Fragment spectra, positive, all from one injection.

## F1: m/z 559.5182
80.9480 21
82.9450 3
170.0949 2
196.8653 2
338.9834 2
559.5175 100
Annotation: Composition C34H68N2NaO2+; not identified further. This ion alone may not settle the call. It comes off at 5.1 min.

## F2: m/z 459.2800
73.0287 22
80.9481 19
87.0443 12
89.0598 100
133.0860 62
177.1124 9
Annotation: Tentatively decaethylene glycol, OCCOCCOCCOCCOCCOCCOCCOCCOCCOCCO (C20H42O11, [M+H]+). Class: Organooxygen compounds. It comes off at 5.1 min.
Structure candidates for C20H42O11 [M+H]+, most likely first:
- decaethylene glycol, OCCOCCOCCOCCOCCOCCOCCOCCOCCOCCO, p=66%
- none of these, p=34%
Assigned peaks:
- m/z 177.1124 C8H17O4+
- m/z 89.0598 C4H9O2+
- m/z 87.0443 C4H7O2+
- m/z 73.0287 C3H5O2+

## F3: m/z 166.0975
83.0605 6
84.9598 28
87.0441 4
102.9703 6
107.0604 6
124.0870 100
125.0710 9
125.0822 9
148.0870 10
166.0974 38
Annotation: C8H12N3O+; most likely C8H11N3O as [M+H]+. No structure assigned. It comes off at 5.2 min.
Structure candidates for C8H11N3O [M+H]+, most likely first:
- N-(2,4-diaminophenyl)acetamide, CC(=O)Nc1ccc(N)cc1N, p=8%
- CC(=O)Nc1cnc(C)nc1C (in silico), p=5%
- N-(2,5-dimethylpyrimidin-4-yl)acetamide, CC(=O)Nc1nc(C)ncc1C (in silico), p=3%
- none of these, p=84%
Assigned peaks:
- m/z 166.0974 C8H12N3O+ (precursor)
- m/z 148.0870 C8H10N3+ loss of H2O
- m/z 125.0710 C6H9N2O+ loss of C2H3N
- m/z 124.0870 C6H10N3+ loss of C2H2O
- m/z 107.0604 C6H7N2+ loss of C2H5NO
- m/z 83.0605 C4H7N2+ loss of C4H5NO

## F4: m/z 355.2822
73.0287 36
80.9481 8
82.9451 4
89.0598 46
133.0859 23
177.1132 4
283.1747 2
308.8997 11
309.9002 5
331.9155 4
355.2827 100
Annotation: Tentative composition C21H39O4+. This ion alone may not settle the call. It comes off at 5.2 min.
Assigned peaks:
- m/z 355.2827 C21H39O4+ (precursor)
- m/z 73.0287 C3H5O2+

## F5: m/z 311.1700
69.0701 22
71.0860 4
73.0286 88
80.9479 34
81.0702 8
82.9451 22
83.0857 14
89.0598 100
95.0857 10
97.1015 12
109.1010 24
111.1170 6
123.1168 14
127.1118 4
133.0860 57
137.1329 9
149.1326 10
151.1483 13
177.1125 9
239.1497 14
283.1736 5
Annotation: C13H27O8+; most likely C13H26O8 as [M+H]+. No structure assigned. It comes off at 5.2 min.
Structure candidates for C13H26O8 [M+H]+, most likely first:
- O=COCCOCCOCCOCCOCCOCCO, p=48%
- O=C(O)CCOCCOCCOCCOCCOCCO, p=4%
- none of these, p=48%
Assigned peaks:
- m/z 283.1736 C12H27O7+ loss of CO
- m/z 239.1497 C10H23O6+ loss of C3H4O2
- m/z 177.1125 C8H17O4+
- m/z 151.1483 C11H19+
- m/z 149.1326 C11H17+
- m/z 137.1329 C10H17+
- m/z 127.1118 C8H15O+
- m/z 123.1168 C9H15+
- m/z 111.1170 C8H15+
- m/z 109.1010 C8H13+
- m/z 97.1015 C7H13+
- m/z 95.0857 C7H11+
- m/z 89.0598 C4H9O2+
- m/z 83.0857 C6H11+
- m/z 81.0702 C6H9+
- m/z 73.0286 C3H5O2+
- m/z 71.0860 C5H11+
- m/z 69.0701 C5H9+

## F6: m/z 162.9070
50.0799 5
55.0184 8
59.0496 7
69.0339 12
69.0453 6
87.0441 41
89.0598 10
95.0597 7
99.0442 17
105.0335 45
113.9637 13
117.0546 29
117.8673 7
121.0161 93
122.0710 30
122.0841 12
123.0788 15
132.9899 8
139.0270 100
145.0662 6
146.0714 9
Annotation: Unknown. It comes off at 5.2 min.

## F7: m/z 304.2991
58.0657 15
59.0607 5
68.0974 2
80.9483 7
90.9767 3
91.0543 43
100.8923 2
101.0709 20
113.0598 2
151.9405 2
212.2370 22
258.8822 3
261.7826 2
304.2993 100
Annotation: Likely Benzododecinium, CCCCCCCCCCCC[N+](C)(C)Cc1ccccc1 or a close isomer (C21H38N, [M]+). It comes off at 5.2 min.
Structure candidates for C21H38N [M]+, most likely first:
- Benzododecinium, CCCCCCCCCCCC[N+](C)(C)Cc1ccccc1, p=72%
- none of these, p=28%
Assigned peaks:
- m/z 304.2993 C21H38N+ (precursor)
- m/z 212.2370 C14H30N+ loss of C7H8
- m/z 91.0543 C7H7+
- m/z 58.0657 C3H8N+

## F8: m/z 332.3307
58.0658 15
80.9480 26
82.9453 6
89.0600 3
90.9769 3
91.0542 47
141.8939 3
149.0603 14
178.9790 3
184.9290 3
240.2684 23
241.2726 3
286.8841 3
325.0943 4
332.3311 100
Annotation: Likely Benzyl-dimethyl-tetradecylammonium, CCCCCCCCCCCCCC[N+](C)(C)Cc1ccccc1 or a close isomer (C23H42N, [M]+). Class: Benzene and substituted derivatives. A better scan would help confirm this. It comes off at 5.3 min.
Structure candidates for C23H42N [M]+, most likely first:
- Benzyl-dimethyl-tetradecylammonium, CCCCCCCCCCCCCC[N+](C)(C)Cc1ccccc1, p=90%
- none of these, p=10%
Assigned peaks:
- m/z 332.3311 C23H42N+ (precursor)
- m/z 240.2684 C16H34N+ loss of C7H8
- m/z 91.0542 C7H7+
- m/z 58.0658 C3H8N+

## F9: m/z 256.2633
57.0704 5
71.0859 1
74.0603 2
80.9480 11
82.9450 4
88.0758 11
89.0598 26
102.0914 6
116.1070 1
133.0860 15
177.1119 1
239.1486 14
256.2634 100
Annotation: Composition C16H34NO+; not identified further. It comes off at 5.3 min.

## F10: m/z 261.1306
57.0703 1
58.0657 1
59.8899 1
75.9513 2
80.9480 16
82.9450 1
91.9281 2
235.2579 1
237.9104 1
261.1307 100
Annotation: Composition C10H22NaO6+; not identified further. This ion alone may not settle the call. It comes off at 5.3 min.

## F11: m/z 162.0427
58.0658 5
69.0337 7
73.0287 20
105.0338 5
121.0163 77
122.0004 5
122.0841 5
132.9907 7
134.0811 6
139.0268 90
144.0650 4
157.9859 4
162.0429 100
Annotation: Reads as calcium adduct ion (CaC2H10N4O2+). It comes off at 5.3 min.

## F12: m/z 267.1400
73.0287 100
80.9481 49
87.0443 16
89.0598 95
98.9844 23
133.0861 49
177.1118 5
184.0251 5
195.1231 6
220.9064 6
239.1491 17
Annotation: Small ions: 89.0598 C4H9O2+, 87.0443 C4H7O2+, 73.0287 C3H5O2+. It comes off at 5.3 min.

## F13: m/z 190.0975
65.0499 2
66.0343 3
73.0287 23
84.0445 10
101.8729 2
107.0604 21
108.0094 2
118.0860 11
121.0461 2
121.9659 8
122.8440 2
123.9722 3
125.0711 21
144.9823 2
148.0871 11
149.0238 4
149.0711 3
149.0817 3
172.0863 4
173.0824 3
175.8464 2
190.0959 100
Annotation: Mass differences fit H2O to 172.0863, C2H2O to 148.0871. Small ions: 172.0863 C10H10N3+, 107.0604 C6H7N2+, 84.0445 C4H6NO+, 66.0343 C4H4N+. It comes off at 5.3 min.

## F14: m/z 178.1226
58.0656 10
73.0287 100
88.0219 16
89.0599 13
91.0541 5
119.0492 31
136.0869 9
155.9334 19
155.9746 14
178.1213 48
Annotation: Composition C11H16NO+; not identified further. A better scan would help confirm this. Some main peaks are unassigned, so the spectrum may be mixed. It comes off at 5.3 min.

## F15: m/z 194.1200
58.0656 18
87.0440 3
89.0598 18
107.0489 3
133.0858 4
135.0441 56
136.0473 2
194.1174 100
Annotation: C11H16NO2+; most likely C11H15NO2 as [M+H]+. No structure assigned. It comes off at 5.3 min.
Structure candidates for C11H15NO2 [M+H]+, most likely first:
- Butyl 4-aminobenzoate, CCCCOC(=O)c1ccc(N)cc1, p=20%
- pentyl pyridine-4-carboxylate, CCCCCOC(=O)c1ccncc1, p=4%
- none of these, p=76%
Assigned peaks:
- m/z 194.1174 C11H16NO2+ (precursor)
- m/z 135.0441 C8H7O2+ loss of C3H9N
- m/z 107.0489 C7H7O+ loss of C4H9NO
- m/z 87.0440 C4H7O2+
- m/z 58.0656 C3H8N+

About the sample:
Source given for the study: environmental samples
Acquired on: Q Exactive
Study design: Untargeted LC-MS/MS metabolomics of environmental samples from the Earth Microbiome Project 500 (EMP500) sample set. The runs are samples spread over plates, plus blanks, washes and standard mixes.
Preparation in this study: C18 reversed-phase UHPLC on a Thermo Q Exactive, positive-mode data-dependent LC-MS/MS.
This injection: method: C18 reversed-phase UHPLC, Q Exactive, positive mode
Project: EMP 500 Metabolomics
Keywords: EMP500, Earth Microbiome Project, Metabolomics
